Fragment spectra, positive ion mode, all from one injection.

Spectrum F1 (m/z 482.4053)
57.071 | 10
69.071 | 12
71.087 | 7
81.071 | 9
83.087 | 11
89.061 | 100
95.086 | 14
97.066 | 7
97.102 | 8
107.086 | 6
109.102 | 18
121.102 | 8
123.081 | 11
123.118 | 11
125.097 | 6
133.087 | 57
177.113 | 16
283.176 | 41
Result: Ion C25H56NO7+, likely [M+NH4]+ of C25H52O7; structure open. Estimated probability 0.84. Retention time: 751 s.
Fragment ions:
- 57.071 = C4H9+
- 69.071 = C5H9+
- 71.087 = C5H11+
- 81.071 = C6H9+
- 83.087 = C6H11+
- 95.086 = C7H11+
- 97.066 = C6H9O+
- 97.102 = C7H13+
- 107.086 = C8H11+
- 109.102 = C8H13+
- 283.176 = C12H27O7+
Possible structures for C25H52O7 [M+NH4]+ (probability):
- CCCCCCCCCCCCCOCCOCCOCCOCCOCCOCCO (13%)
- CCCCCCCCCCCC(C)OCCOCCOCCOCCOCCOCCO (in silico) (7%)
- other (80%)

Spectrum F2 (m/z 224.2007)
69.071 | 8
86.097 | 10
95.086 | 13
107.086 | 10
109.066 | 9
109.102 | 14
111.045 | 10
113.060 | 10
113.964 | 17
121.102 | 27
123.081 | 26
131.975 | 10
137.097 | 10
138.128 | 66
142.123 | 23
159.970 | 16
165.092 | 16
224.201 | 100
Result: Ion formula probably C14H26NO+. The call may need more than this one scan. Estimated probability 0.84. Retention time: 747 s.
Fragment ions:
- 69.071 = C5H9+
- 86.097 = C5H12N+
- 95.086 = C7H11+
- 107.086 = C8H11+
- 109.066 = C7H9O+
- 109.102 = C8H13+
- 138.128 = C9H16N+
- 142.123 = C8H16NO+
- 224.201 = C14H26NO+ precursor

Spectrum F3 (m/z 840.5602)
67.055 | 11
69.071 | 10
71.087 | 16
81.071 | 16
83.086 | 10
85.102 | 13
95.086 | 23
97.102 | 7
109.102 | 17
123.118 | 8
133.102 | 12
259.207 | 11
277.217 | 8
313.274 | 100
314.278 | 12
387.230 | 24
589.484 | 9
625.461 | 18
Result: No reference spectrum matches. No formula scored well. By mass alone: 109.102 C8H13+, 97.102 C7H13+, 95.086 C7H11+, 85.102 C6H13+, 83.086 C6H11+, 81.071 C6H9+, 71.087 C5H11+, 69.071 C5H9+, 67.055 C5H7+. Retention time: 741 s.

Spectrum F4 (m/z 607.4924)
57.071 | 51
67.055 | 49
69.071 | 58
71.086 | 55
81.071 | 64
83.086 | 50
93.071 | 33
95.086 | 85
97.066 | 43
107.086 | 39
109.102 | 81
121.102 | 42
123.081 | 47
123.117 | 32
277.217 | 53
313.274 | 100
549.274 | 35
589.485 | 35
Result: Composition C37H67O6+; not identified further. Class: Glycerolipids. Estimated probability 1.00. Retention time: 742 s.
Fragment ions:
- 57.071 = C4H9+
- 67.055 = C5H7+
- 69.071 = C5H9+
- 71.086 = C5H11+
- 81.071 = C6H9+
- 83.086 = C6H11+
- 93.071 = C7H9+
- 95.086 = C7H11+
- 97.066 = C6H9O+
- 107.086 = C8H11+
- 109.102 = C8H13+
- 589.485 = C37H65O5+

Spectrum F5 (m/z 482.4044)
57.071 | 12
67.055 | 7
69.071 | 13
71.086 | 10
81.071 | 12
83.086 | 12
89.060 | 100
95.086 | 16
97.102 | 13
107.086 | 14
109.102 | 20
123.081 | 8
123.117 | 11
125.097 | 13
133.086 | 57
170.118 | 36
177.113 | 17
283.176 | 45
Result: Ion formula probably C25H56NO7+. Estimated probability 0.85. Retention time: 739 s.
Fragment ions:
- 57.071 = C4H9+
- 67.055 = C5H7+
- 69.071 = C5H9+
- 71.086 = C5H11+
- 81.071 = C6H9+
- 83.086 = C6H11+
- 95.086 = C7H11+
- 97.102 = C7H13+
- 107.086 = C8H11+
- 109.102 = C8H13+
- 170.118 = C9H16NO2+

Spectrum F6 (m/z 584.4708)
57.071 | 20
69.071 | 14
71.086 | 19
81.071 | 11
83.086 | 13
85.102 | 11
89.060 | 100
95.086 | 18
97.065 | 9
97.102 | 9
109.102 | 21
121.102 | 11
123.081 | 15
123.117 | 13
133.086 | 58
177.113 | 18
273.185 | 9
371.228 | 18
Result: Tentatively CCCCCCCCCCCCCCOCCOCCOCCOCCOCCOCCOCCOCCO or a related isomer (C30H62O9, [M+NH4]+). Class: Organooxygen compounds. This scan alone may not settle the call. Estimated probability 0.63. Retention time: 740 s.
Fragment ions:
- 57.071 = C4H9+
- 69.071 = C5H9+
- 71.086 = C5H11+
- 81.071 = C6H9+
- 83.086 = C6H11+
- 85.102 = C6H13+
- 89.060 = C4H9O2+
- 95.086 = C7H11+
- 97.065 = C6H9O+
- 97.102 = C7H13+
- 109.102 = C8H13+
- 177.113 = C8H17O4+
Possible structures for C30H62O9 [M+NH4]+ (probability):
- CCCCCCCCCCCCCCOCCOCCOCCOCCOCCOCCOCCOCCO (63%)
- other (37%)

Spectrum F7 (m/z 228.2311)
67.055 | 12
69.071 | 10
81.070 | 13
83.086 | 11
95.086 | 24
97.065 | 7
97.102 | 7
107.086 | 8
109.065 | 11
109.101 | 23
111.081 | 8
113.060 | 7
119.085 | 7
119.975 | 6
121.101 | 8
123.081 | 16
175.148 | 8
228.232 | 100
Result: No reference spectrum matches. No formula scored well. By mass alone: 97.102 C7H13+, 83.086 C6H11+, 69.071 C5H9+. Retention time: 738 s.

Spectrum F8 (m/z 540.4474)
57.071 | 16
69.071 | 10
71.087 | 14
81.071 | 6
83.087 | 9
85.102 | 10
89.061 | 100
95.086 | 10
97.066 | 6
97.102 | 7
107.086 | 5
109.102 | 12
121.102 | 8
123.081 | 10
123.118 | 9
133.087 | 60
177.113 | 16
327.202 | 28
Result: Tentatively CCCCCCCCCCCCCCOCCOCCOCCOCCOCCOCCOCCO or a related isomer (C28H58O8, [M+NH4]+). Class: Organooxygen compounds. Estimated probability 0.54. Retention time: 749 s.
Fragment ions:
- 57.071 = C4H9+
- 69.071 = C5H9+
- 71.087 = C5H11+
- 81.071 = C6H9+
- 83.087 = C6H11+
- 85.102 = C6H13+
- 95.086 = C7H11+
- 97.066 = C6H9O+
- 97.102 = C7H13+
- 107.086 = C8H11+
- 109.102 = C8H13+
- 327.202 = C14H31O8+
Possible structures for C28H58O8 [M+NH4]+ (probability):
- CCCCCCCCCCCCCCOCCOCCOCCOCCOCCOCCOCCO (54%)
- other (46%)

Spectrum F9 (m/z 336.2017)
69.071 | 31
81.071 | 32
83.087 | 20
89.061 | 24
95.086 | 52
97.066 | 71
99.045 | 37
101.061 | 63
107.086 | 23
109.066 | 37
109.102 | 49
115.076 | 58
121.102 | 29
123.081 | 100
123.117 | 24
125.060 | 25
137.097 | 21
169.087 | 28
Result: Ion formula probably C15H30NO7+. The call may need more than this one scan. Estimated probability 0.60. Retention time: 750 s.
Fragment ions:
- 69.071 = C5H9+
- 81.071 = C6H9+
- 83.087 = C6H11+
- 89.061 = C4H9O2+
- 95.086 = C7H11+
- 97.066 = C6H9O+
- 99.045 = C5H7O2+
- 101.061 = C5H9O2+
- 107.086 = C8H11+
- 109.066 = C7H9O+
- 109.102 = C8H13+
- 115.076 = C6H11O2+
- 125.060 = C7H9O2+
- 169.087 = C9H13O3+

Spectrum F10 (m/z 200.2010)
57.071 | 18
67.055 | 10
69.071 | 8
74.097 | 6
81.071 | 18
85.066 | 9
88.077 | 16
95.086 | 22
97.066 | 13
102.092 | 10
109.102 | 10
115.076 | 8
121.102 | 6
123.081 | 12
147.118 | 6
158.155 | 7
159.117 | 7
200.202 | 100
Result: Ion C12H26NO+, likely [M+H]+ of C12H25NO; structure open. Estimated probability 0.78. Retention time: 748 s.
Fragment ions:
- 57.071 = C4H9+
- 67.055 = C5H7+
- 69.071 = C5H9+
- 74.097 = C4H12N+
- 81.071 = C6H9+
- 85.066 = C5H9O+
- 88.077 = C4H10NO+
- 95.086 = C7H11+
- 97.066 = C6H9O+
- 102.092 = C5H12NO+
- 109.102 = C8H13+
- 158.155 = C9H20NO+
- 200.202 = C12H26NO+ precursor

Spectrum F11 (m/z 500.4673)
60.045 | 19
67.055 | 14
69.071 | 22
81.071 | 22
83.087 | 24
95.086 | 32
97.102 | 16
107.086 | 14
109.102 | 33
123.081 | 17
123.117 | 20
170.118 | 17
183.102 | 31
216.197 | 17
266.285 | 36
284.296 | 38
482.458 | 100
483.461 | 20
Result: Composition C30H62NO4+; not identified further. Estimated probability 1.00. Retention time: 745 s.
Fragment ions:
- 60.045 = C2H6NO+
- 67.055 = C5H7+
- 69.071 = C5H9+
- 81.071 = C6H9+
- 83.087 = C6H11+
- 95.086 = C7H11+
- 97.102 = C7H13+
- 107.086 = C8H11+
- 109.102 = C8H13+
- 170.118 = C9H16NO2+
- 183.102 = C10H15O3+
- 216.197 = C12H26NO2+
- 266.285 = C18H36N+
- 284.296 = C18H38NO+

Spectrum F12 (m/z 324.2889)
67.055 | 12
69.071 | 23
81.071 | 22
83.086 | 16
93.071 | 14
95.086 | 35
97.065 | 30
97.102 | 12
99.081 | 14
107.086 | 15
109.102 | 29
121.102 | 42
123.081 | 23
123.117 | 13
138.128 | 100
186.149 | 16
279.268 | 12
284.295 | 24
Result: Ion formula probably C20H38NO2+. Estimated probability 0.77. Retention time: 740 s.
Fragment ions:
- 67.055 = C5H7+
- 69.071 = C5H9+
- 81.071 = C6H9+
- 83.086 = C6H11+
- 93.071 = C7H9+
- 95.086 = C7H11+
- 97.065 = C6H9O+
- 97.102 = C7H13+
- 99.081 = C6H11O+
- 107.086 = C8H11+
- 109.102 = C8H13+
- 186.149 = C10H20NO2+

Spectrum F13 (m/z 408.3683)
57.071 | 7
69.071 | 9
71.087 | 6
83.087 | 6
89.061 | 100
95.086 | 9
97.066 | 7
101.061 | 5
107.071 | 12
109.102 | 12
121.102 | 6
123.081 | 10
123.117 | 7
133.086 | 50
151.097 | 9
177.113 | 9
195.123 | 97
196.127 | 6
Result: Tentatively 2-[2-[2-(2-tetradecoxyethoxy)ethoxy]ethoxy]ethanol, CCCCCCCCCCCCCCOCCOCCOCCOCCO or a related isomer (C22H46O5, [M+NH4]+). Class: Organooxygen compounds. Estimated probability 0.60. Retention time: 751 s.
Fragment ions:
- 57.071 = C4H9+
- 69.071 = C5H9+
- 71.087 = C5H11+
- 83.087 = C6H11+
- 95.086 = C7H11+
- 97.066 = C6H9O+
- 101.061 = C5H9O2+
- 107.071 = C4H11O3+
- 109.102 = C8H13+
- 151.097 = C6H15O4+
- 195.123 = C8H19O5+
Possible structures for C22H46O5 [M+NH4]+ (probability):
- 2-[2-[2-(2-tetradecoxyethoxy)ethoxy]ethoxy]ethanol, CCCCCCCCCCCCCCOCCOCCOCCOCCO (60%)
- other (40%)

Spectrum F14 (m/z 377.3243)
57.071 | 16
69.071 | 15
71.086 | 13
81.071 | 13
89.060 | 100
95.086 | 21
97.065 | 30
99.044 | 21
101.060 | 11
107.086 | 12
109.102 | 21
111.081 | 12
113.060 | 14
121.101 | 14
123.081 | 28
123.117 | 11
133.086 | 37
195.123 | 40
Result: Ion formula probably C21H45O5+. This scan alone may not settle the call. Estimated probability 0.67. Retention time: 738 s.
Fragment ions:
- 57.071 = C4H9+
- 69.071 = C5H9+
- 71.086 = C5H11+
- 81.071 = C6H9+
- 95.086 = C7H11+
- 97.065 = C6H9O+
- 99.044 = C5H7O2+
- 101.060 = C5H9O2+
- 107.086 = C8H11+
- 109.102 = C8H13+
- 111.081 = C7H11O+
- 113.060 = C6H9O2+
Possible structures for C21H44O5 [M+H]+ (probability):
- 2-[2-[2-(2-tridecoxyethoxy)ethoxy]ethoxy]ethanol, CCCCCCCCCCCCCOCCOCCOCCOCCO (20%)
- other (80%)

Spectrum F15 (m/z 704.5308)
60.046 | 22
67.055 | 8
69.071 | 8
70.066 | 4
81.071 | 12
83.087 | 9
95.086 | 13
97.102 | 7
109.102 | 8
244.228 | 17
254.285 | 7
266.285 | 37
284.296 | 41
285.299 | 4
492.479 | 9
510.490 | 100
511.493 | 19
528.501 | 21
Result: Tentatively Alpha-Galactouronosylceramide II, CCCCCCCCCCCCCCCC(O)C(COC1OC(C(=O)O)C(O)C(O)C1O)NC(=O)C(O)CCCCCCCCCCCC or a related isomer (C38H73NO10, [M+H]+). Class: Sphingolipids. Estimated probability 0.69. Retention time: 753 s.
Fragment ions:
- 60.046 = C2H6NO+
- 67.055 = C5H7+
- 69.071 = C5H9+
- 70.066 = C4H8N+
- 81.071 = C6H9+
- 83.087 = C6H11+
- 95.086 = C7H11+
- 97.102 = C7H13+
- 109.102 = C8H13+
- 244.228 = C14H30NO2+
- 254.285 = C17H36N+
- 266.285 = C18H36N+
- 284.296 = C18H38NO+
- 492.479 = C32H62NO2+
- 510.490 = C32H64NO3+
- 528.501 = C32H66NO4+
Possible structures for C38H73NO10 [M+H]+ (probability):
- Alpha-Galactouronosylceramide II, CCCCCCCCCCCCCCCC(O)C(COC1OC(C(=O)O)C(O)C(O)C1O)NC(=O)C(O)CCCCCCCCCCCC (69%)
- other (31%)

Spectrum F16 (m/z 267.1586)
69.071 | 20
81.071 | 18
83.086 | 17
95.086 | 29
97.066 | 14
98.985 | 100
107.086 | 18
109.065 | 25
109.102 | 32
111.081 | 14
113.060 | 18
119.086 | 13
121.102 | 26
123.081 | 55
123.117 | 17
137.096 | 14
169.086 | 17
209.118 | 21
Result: Composition C15H23O4+; not identified further. Estimated probability 0.99. Retention time: 743 s.
Fragment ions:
- 69.071 = C5H9+
- 81.071 = C6H9+
- 83.086 = C6H11+
- 95.086 = C7H11+
- 97.066 = C6H9O+
- 107.086 = C8H11+
- 109.065 = C7H9O+
- 109.102 = C8H13+
- 111.081 = C7H11O+
- 113.060 = C6H9O2+
- 119.086 = C9H11+
- 169.086 = C9H13O3+

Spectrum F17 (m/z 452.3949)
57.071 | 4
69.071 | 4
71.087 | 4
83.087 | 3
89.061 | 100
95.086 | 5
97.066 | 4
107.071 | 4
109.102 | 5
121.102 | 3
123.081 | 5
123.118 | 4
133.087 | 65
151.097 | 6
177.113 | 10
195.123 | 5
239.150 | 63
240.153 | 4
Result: [M+NH4]+ of C24H50O6; probably CCCCCCCCCCCCCCOCCOCCOCCOCCOCCO or a near isomer. Class: Organooxygen compounds. Estimated probability 0.73. Retention time: 750 s.
Fragment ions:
- 69.071 = C5H9+
- 95.086 = C7H11+
- 97.066 = C6H9O+
- 109.102 = C8H13+
- 151.097 = C6H15O4+
- 195.123 = C8H19O5+
- 239.150 = C10H23O6+
Possible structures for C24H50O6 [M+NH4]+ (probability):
- CCCCCCCCCCCCCCOCCOCCOCCOCCOCCO (73%)
- other (27%)

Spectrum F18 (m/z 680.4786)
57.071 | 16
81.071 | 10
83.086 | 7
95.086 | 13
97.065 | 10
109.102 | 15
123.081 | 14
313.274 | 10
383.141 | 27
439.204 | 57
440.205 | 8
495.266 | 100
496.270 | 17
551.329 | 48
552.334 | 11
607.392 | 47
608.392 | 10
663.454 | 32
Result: Composition C42H67NO4P+; not identified further. Retention time: 740 s.

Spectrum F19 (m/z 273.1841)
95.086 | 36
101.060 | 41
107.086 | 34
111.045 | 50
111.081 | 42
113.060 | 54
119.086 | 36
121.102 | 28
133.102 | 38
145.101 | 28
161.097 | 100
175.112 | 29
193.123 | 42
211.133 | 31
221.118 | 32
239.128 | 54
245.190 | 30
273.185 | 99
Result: Ion formula probably C18H25O2+. Another ion of the same compound would help confirm this. Estimated probability 0.60. Retention time: 741 s.
Fragment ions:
- 95.086 = C7H11+
- 101.060 = C5H9O2+
- 107.086 = C8H11+
- 111.045 = C6H7O2+
- 111.081 = C7H11O+
- 113.060 = C6H9O2+
- 119.086 = C9H11+
- 145.101 = C11H13+
- 161.097 = C11H13O+
- 175.112 = C12H15O+
- 193.123 = C12H17O2+
- 273.185 = C18H25O2+ precursor

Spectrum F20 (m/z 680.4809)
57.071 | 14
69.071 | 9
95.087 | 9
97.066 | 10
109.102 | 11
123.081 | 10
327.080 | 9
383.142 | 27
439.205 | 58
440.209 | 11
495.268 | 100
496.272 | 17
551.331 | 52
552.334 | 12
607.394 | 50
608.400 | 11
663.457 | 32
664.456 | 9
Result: [M+NH4]+ of C42H63O4P, probably Tris(2,4-di-tert-butylphenyl)phosphate, CC(C)(C)c1ccc(OP(=O)(Oc2ccc(C(C)(C)C)cc2C(C)(C)C)Oc2ccc(C(C)(C)C)cc2C(C)(C)C)c(C(C)(C)C)c1. Class: Organic phosphoric acids and derivatives. Estimated probability 0.82. Retention time: 753 s.
Fragment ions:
- 57.071 = C4H9+ (*C(C)(C)C)
- 69.071 = C5H9+
- 95.087 = C7H11+
- 97.066 = C6H9O+
- 109.102 = C8H13+
- 327.080 = C18H16O4P+
- 383.142 = C22H24O4P+
- 439.205 = C26H32O4P+
- 495.268 = C30H40O4P+
- 551.331 = C34H48O4P+
- 607.394 = C38H56O4P+
- 663.457 = C42H64O4P+
Possible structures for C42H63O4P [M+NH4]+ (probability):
- Tris(2,4-di-tert-butylphenyl)phosphate, CC(C)(C)c1ccc(OP(=O)(Oc2ccc(C(C)(C)C)cc2C(C)(C)C)Oc2ccc(C(C)(C)C)cc2C(C)(C)C)c(C(C)(C)C)c1 (82%)
- other (18%)

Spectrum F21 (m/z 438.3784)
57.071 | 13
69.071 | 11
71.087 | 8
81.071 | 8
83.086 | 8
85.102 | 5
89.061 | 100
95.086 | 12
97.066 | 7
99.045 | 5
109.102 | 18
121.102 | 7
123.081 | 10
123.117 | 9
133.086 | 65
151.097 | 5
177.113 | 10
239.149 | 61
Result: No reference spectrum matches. No formula scored well. By mass alone: 109.102 C8H13+, 99.045 C5H7O2+, 97.066 C6H9O+, 95.086 C7H11+, 89.061 C4H9O2+, 85.102 C6H13+, 83.086 C6H11+, 81.071 C6H9+, 71.087 C5H11+, 69.071 C5H9+. Possible markers: 89.061 (polyethylene glycol unit). Retention time: 743 s.

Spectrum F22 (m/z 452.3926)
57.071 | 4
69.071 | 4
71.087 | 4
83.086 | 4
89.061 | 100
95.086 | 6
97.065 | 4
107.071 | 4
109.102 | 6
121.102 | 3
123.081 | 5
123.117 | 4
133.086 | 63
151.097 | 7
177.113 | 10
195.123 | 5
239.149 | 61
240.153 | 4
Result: [M+NH4]+ of C24H50O6; probably CCCCCCCCCCCCCCOCCOCCOCCOCCOCCO or a near isomer. Class: Organooxygen compounds. Estimated probability 0.73. Retention time: 738 s.
Fragment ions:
- 57.071 = C4H9+
- 69.071 = C5H9+
- 95.086 = C7H11+
- 97.065 = C6H9O+
- 109.102 = C8H13+
- 151.097 = C6H15O4+
Possible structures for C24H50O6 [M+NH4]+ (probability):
- CCCCCCCCCCCCCCOCCOCCOCCOCCOCCO (73%)
- other (27%)

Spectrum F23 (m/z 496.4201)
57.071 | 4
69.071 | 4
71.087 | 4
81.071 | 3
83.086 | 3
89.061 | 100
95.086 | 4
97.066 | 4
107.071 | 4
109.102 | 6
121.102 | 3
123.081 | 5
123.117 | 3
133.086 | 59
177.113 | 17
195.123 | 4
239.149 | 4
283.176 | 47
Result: Ion C26H58NO7+, likely [M+NH4]+ of C26H54O7; structure open. Estimated probability 0.89. Retention time: 743 s.
Fragment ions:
- 71.087 = C5H11+
- 95.086 = C7H11+
- 109.102 = C8H13+
- 283.176 = C12H27O7+
Possible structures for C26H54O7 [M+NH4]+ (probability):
- 3,6,9,12,15,18-Hexaoxadotriacontan-1-ol, CCCCCCCCCCCCCCOCCOCCOCCOCCOCCOCCO (30%)
- CCCCCCCCCCCCC(C)OCCOCCOCCOCCOCCOCCO (in silico) (7%)
- other (63%)

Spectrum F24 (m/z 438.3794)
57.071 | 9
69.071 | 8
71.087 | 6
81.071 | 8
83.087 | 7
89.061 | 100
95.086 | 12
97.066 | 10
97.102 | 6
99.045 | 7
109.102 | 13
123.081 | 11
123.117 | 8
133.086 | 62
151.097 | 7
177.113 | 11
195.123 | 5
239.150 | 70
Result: Ion C23H52NO6+, likely [M+NH4]+ of C23H48O6; structure open. Class: Organooxygen compounds. Estimated probability 0.90. Retention time: 754 s.
Fragment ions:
- 57.071 = C4H9+
- 69.071 = C5H9+
- 71.087 = C5H11+
- 81.071 = C6H9+
- 83.087 = C6H11+
- 95.086 = C7H11+
- 97.066 = C6H9O+
- 97.102 = C7H13+
- 99.045 = C5H7O2+
- 109.102 = C8H13+
- 151.097 = C6H15O4+
- 195.123 = C8H19O5+
- 239.150 = C10H23O6+
Possible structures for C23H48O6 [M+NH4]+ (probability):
- 2-[2-[2-[2-(2-tridecoxyethoxy)ethoxy]ethoxy]ethoxy]ethanol, CCCCCCCCCCCCCOCCOCCOCCOCCOCCO (30%)
- other (70%)

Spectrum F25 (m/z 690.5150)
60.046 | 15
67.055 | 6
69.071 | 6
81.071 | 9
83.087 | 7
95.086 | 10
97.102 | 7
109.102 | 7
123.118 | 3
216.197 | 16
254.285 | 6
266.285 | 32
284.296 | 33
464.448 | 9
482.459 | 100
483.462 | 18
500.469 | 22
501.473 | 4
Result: Probably HexCer 31:1;O4, C37H71NO10, as [M+H]+. Estimated probability 0.79. Retention time: 748 s.
Fragment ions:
- 60.046 = C2H6NO+
- 67.055 = C5H7+
- 69.071 = C5H9+
- 81.071 = C6H9+
- 83.087 = C6H11+
- 95.086 = C7H11+
- 97.102 = C7H13+
- 109.102 = C8H13+
- 216.197 = C12H26NO2+
- 254.285 = C17H36N+
- 266.285 = C18H36N+
- 284.296 = C18H38NO+
- 464.448 = C30H58NO2+
- 482.459 = C30H60NO3+
- 500.469 = C30H62NO4+

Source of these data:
Listed for the study as a whole: Synechococcus, environmental samples
Mass spectrometer: Q Exactive
Material: algal extract
Method: Pos mode, MS2
Project: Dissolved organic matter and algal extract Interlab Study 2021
Keywords: Marine water, Phytoplankton
